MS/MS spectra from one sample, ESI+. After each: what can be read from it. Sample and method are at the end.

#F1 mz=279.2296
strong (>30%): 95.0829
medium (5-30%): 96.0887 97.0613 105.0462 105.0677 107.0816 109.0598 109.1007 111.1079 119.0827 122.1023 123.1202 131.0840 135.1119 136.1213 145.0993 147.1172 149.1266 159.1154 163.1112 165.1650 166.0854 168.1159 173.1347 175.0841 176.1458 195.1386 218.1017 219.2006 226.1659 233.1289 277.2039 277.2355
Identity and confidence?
Ion formula probably C16H32NaO2+. It comes off at 370 s.
Annotated peaks: 109.1007 C8H13+
Candidates for C16H32O2 [M+Na]+, with the chance of each: Butyl laurate, CCCCCCCCCCCC(=O)OCCCC 0.10; Hexyl decanoate, CCCCCCCCCC(=O)OCCCCCC 0.06; something else 0.84

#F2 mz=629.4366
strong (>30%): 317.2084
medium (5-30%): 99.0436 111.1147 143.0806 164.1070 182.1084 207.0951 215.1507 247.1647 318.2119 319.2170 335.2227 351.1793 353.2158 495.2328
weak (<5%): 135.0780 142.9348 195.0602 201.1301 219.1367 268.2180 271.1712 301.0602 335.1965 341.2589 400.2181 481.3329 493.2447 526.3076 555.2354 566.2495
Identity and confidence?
Small ions: 164.1070 C10H14NO+, 143.0806 C6H11N2O2+. It comes off at 372 s.

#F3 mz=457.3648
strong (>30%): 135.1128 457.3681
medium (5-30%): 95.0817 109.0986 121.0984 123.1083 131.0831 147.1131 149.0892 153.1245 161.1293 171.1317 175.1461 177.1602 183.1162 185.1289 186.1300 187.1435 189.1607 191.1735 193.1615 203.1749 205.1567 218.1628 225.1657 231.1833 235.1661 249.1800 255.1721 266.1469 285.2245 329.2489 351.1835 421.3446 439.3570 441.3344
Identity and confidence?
Composition C30H49O3+; not identified further. This scan alone may not settle the call. Much of the strong signal is not assigned to this ion. It comes off at 381 s.

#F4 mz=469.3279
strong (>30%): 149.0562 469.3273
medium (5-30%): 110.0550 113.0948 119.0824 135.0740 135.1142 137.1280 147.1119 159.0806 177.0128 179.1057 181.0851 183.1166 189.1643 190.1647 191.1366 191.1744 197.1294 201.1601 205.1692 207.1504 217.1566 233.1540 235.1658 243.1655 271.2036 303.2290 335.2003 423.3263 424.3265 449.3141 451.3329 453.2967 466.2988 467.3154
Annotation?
Small ions: 147.1119 C6H15N2O2+. It comes off at 388 s.

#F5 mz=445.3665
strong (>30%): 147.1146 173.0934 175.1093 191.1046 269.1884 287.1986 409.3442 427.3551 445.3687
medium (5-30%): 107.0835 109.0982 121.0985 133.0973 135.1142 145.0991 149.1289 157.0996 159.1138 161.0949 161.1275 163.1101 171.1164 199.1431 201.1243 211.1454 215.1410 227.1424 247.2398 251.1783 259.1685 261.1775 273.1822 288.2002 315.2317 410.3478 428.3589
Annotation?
Composition C29H49O3+; not identified further. This scan alone may not settle the call. Much of the strong signal is not assigned to this ion. It comes off at 396 s.

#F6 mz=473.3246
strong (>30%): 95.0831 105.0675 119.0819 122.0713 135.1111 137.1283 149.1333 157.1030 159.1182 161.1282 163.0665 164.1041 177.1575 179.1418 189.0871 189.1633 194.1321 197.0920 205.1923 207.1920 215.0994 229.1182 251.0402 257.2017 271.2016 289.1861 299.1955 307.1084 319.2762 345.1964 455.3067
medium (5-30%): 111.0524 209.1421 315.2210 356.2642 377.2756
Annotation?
Composition C29H45O5+; not identified further. This scan alone may not settle the call. It comes off at 401 s.

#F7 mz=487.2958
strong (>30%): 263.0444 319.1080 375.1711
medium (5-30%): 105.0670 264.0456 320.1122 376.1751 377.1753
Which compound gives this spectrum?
Ion C29H44O4P+, likely [M+H]+ of C29H43O4P; structure open. This scan alone may not settle the call. It comes off at 407 s.
Annotated peaks: 375.1711 C21H28O4P+; 319.1080 C17H20O4P+
Candidates for C29H43O4P [M+H]+, with the chance of each: CC(C)(C)c1cc2c(c(C(C)(C)C)c1)OP(=O)(O)Oc1c(cc(C(C)(C)C)cc1C(C)(C)C)C2 0.16; something else 0.84

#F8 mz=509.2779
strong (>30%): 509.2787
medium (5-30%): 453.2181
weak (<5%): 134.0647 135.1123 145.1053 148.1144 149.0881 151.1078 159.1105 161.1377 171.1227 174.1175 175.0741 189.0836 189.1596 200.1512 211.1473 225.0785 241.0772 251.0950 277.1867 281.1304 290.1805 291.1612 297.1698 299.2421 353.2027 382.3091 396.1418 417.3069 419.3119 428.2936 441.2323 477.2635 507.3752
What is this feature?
Ion formula probably C29H43NaO4P+. Another ion of the same compound would help confirm this. It comes off at 408 s.

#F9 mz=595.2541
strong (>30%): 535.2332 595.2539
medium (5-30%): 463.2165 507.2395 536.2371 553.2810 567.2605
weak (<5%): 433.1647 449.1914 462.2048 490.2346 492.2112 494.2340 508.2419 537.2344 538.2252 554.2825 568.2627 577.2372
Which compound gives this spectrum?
Ion C34H35N4O6+, likely [M+H]+ of C34H34N4O6; structure open. Class: Tetrapyrroles and derivatives. It comes off at 418 s.
Annotated peaks: 595.2539 C34H35N4O6+ (precursor); 567.2605 C33H35N4O5+; 535.2332 C32H31N4O4+; 507.2395 C31H31N4O3+; 494.2340 C32H32NO4+; 492.2112 C27H30N3O6+; 462.2048 C31H28NO3+

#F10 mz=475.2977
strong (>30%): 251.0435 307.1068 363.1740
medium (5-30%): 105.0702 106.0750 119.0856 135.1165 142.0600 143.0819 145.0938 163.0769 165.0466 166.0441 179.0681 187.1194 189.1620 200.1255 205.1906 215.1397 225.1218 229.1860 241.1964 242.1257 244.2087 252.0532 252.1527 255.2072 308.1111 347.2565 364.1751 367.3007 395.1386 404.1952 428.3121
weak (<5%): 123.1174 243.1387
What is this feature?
Ion formula probably C28H44O4P+. This scan alone may not settle the call. It comes off at 422 s.

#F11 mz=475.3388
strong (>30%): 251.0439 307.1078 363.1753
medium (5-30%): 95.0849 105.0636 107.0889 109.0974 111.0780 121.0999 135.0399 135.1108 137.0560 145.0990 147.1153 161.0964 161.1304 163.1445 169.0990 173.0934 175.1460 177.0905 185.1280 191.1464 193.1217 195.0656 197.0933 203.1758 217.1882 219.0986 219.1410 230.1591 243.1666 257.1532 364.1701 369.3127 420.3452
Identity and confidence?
Ion formula probably C29H47O5+. This scan alone may not settle the call. Much of the strong signal is not assigned to this ion. It comes off at 426 s.

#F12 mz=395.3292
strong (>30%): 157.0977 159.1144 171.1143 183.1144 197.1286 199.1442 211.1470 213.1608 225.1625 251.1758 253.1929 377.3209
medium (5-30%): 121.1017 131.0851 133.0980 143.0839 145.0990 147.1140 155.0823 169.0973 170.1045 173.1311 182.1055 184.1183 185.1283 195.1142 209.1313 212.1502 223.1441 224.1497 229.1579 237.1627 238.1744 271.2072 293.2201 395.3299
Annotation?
Ion formula probably C28H43O+. Another ion of the same compound would help confirm this. Much of the strong signal is not assigned to this ion. It comes off at 430 s.

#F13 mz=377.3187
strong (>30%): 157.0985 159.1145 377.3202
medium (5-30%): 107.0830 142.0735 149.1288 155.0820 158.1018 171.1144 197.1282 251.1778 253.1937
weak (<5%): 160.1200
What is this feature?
Ion formula probably C28H41+. This scan alone may not settle the call. Much of the strong signal is not assigned to this ion. It comes off at 431 s.

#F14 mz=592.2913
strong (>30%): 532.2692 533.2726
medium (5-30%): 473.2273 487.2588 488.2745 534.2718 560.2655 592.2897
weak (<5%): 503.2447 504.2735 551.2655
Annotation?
Ion C35H38N5O4+, likely [M+H]+ of C35H37N5O4; structure open. Class: Tetrapyrroles and derivatives. It comes off at 435 s.
Annotated peaks: 592.2897 C35H38N5O4+ (precursor); 560.2655 C34H34N5O3+; 551.2655 C33H35N4O4+; 532.2692 C33H34N5O2+; 504.2735 C32H34N5O+; 503.2447 C32H31N4O2+; 487.2588 C30H35N2O4+

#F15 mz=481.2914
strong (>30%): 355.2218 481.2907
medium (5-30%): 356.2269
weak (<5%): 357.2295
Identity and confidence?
Ion formula probably C28H42NaO5+. This scan alone may not settle the call. It comes off at 437 s.

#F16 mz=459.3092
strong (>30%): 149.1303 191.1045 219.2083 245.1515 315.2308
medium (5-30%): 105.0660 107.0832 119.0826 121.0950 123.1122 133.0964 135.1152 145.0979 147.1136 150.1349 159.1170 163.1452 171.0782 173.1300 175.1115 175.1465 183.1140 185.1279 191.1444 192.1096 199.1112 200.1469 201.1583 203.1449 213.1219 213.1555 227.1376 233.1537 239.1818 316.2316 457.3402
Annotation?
Ion formula probably C28H43O5+. This scan alone may not settle the call. Much of the strong signal is not assigned to this ion. It comes off at 439 s.

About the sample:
Sample origin: Atta texana
Instrument: maXis
Method: C18 reversed phase LC, maXis Q-TOF, ESI positive
Extract: dichloromethane-methanol (2:1)
Material: fungus garden
Setting: fungus garden layer B
Dataset: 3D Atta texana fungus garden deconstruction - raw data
